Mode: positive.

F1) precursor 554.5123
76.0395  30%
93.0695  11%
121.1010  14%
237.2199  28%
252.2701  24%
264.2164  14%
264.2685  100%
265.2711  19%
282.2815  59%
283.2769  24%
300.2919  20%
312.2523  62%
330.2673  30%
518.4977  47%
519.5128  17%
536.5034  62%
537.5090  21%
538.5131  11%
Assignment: Probably Cer 34:1;O3, C34H67NO4, as [M+H]+. Elutes at 8.4 min.
Peaks:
  76.0395 C2H6NO2+
  93.0695 C7H9+
  121.1010 C9H13+
  252.2701 C17H34N+
  264.2164 C13H30NO4+
  264.2685 C18H34N+
  312.2523 C18H34NO3+
  536.5034 C34H66NO3+ loss of H2O

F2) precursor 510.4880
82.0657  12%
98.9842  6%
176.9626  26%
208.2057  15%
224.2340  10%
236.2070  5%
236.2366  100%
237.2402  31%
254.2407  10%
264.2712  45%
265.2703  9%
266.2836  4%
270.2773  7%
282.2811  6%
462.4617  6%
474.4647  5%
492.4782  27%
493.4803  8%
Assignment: Ion C32H64NO3+, likely [M+H]+ of C32H63NO3; structure open. Elutes at 8.2 min.
Peaks:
  82.0657 C5H8N+
  208.2057 C14H26N+
  236.2366 C16H30N+
  266.2836 C18H36N+
  474.4647 C32H60NO+ loss of 2 H2O
  492.4782 C32H62NO2+ loss of H2O

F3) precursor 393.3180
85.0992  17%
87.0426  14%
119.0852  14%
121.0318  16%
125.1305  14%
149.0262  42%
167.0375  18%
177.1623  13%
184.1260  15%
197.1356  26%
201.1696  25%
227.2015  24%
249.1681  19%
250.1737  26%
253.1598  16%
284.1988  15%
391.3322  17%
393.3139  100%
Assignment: By mass alone: 119.0852 C9H11+. No formula scored well. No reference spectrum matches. Elutes at 8.2 min.

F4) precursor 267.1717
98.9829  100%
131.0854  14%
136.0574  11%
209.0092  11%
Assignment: The ion is C12H28O4P+. Elutes at 8.3 min.

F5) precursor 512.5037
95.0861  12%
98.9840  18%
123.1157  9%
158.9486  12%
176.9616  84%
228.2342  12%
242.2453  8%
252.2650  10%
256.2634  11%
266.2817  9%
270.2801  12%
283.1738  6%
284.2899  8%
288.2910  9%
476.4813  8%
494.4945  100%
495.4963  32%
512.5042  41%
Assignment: Probably Cer 32:0;O2, C32H65NO3, as [M+H]+. Elutes at 8.4 min.

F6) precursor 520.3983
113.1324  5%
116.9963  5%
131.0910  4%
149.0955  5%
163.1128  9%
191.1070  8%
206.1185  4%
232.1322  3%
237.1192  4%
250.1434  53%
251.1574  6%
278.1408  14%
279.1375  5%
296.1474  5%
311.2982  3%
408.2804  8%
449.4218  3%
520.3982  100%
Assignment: Best ion formula, uncertain: C31H54NO5+. Elutes at 7.5 min.
Peaks:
  113.1324 C8H17+
  149.0955 C10H13O+
  163.1128 C11H15O+
  191.1070 C12H15O2+
  206.1185 C12H16NO2+
  232.1322 C14H18NO2+
  250.1434 C14H20NO3+
  279.1375 C19H19O2+
  520.3982 precursor

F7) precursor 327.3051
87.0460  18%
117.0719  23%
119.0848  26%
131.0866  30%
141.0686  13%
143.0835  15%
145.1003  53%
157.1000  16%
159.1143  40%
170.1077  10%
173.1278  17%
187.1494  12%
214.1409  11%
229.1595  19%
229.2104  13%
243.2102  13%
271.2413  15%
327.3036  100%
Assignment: Best ion formula, uncertain: C24H39+. This scan alone may not settle the call. Elutes at 7.5 min.

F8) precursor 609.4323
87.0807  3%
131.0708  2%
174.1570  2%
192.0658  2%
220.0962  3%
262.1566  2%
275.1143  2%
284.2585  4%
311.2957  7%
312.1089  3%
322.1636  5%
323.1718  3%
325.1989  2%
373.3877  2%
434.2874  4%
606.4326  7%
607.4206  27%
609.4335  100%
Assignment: By mass alone: 131.0708 C6H11O3+, 87.0807 C5H11O+. No formula scored well. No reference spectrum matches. Elutes at 7.1 min.

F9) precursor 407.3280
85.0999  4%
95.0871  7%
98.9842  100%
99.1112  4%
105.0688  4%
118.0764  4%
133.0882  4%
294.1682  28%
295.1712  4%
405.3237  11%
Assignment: Ion C22H48O4P+, likely [M+H]+ of C22H47O4P; structure open. Elutes at 7.1 min.
Peaks:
  98.9842 H4O4P+
Structure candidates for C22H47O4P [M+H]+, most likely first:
  diheptyl octyl phosphate, CCCCCCCCOP(=O)(OCCCCCCC)OCCCCCCC (7%)
  bis(9-methyldecyl) hydrogen phosphate, CC(C)CCCCCCCCOP(=O)(O)OCCCCCCCCC(C)C (5%)
  diundecyl hydrogen phosphate, CCCCCCCCCCCOP(=O)(O)OCCCCCCCCCCC (5%)
  none of these (83%)

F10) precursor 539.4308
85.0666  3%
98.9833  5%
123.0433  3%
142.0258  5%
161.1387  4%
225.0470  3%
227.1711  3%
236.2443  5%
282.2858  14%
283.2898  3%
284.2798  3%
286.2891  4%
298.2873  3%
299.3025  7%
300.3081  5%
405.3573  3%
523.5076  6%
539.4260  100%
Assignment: No formula scored well. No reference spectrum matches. Elutes at 8.1 min.

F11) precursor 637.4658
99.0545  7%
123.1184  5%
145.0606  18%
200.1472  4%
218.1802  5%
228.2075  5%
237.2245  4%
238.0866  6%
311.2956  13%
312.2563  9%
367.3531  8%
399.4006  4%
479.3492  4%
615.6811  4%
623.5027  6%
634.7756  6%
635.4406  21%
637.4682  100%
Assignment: By mass alone: 145.0606 C5H9N2O3+, 99.0545 C4H7N2O+. No formula scored well. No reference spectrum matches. Elutes at 7.7 min.

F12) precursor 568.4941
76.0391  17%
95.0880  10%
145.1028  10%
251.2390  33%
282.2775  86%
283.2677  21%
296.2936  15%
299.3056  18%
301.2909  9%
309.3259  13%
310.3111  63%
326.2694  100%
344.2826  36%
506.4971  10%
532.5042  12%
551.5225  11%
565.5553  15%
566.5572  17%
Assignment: The ion is C34H66NO5+. Elutes at 8.7 min.

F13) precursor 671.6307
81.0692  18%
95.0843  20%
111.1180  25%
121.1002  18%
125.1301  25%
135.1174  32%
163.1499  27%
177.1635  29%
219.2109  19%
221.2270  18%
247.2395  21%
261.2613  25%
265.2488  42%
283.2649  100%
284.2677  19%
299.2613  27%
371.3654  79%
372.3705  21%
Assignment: By mass alone: 135.1174 C10H15+, 81.0692 C6H9+. No formula scored well. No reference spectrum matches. Elutes at 9.2 min.

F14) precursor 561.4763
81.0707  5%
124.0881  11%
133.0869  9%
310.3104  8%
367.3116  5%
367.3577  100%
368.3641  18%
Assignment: Best ion formula, uncertain: C32H65O7+. Elutes at 7.9 min.
Peaks:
  81.0707 C6H9+
  367.3577 C24H47O2+
Structure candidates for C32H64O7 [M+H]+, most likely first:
  CCCCCCCCCCCCCCCCCCCCCC(=O)OCCOCCOCCOCCOCCO (in silico) (21%)
  none of these (79%)

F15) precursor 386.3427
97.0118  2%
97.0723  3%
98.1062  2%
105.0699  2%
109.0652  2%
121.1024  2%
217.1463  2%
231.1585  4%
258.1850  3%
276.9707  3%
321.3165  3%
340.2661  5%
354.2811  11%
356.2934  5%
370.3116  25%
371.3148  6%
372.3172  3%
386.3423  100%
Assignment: By mass alone: 109.0652 C7H9O+, 105.0699 C8H9+. No formula scored well. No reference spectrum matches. Elutes at 8.8 min.

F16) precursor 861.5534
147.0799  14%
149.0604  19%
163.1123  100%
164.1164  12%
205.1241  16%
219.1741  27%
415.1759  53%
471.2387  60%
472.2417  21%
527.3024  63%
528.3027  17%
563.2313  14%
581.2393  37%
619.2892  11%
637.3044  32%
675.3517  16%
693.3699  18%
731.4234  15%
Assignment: By mass alone: 163.1123 C11H15O+. No formula scored well. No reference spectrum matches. Elutes at 7.6 min.

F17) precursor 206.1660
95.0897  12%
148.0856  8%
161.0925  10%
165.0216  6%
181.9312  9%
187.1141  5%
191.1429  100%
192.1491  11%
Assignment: Tentative formulas, best first: C12H20N3+ (score 0.08, explains 44%). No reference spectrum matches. Elutes at 11.8 min.

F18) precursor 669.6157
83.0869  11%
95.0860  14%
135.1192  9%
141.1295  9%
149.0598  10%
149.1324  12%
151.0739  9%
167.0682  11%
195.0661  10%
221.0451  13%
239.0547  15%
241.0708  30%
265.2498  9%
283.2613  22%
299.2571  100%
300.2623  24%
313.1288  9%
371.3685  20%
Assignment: By mass alone: 149.1324 C11H17+, 95.0860 C7H11+. No formula scored well. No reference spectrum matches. Elutes at 8.8 min.

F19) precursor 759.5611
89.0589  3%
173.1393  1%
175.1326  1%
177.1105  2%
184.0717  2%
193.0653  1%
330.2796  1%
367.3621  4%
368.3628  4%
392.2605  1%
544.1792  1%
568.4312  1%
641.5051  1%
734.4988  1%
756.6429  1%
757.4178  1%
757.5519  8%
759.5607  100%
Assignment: By mass alone: 173.1393 C7H17N4O+, 89.0589 C4H9O2+. No formula scored well. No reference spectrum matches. Elutes at 7.6 min.

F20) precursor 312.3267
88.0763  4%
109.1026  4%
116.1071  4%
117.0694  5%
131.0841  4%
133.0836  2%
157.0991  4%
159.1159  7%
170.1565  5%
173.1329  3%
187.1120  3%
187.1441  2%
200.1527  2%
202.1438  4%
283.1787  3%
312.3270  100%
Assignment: The ion is C20H42NO+. This scan alone may not settle the call. Elutes at 7.4 min.

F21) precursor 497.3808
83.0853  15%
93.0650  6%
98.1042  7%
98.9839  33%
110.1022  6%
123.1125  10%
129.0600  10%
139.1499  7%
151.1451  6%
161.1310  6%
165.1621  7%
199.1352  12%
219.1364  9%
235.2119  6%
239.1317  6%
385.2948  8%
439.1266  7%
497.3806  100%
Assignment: By mass alone: 83.0853 C6H11+. No formula scored well. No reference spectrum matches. Elutes at 7.4 min.

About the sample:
Species: Homo sapiens
MS platform: maXis
Method: maXis QTOF LC-MS
Project: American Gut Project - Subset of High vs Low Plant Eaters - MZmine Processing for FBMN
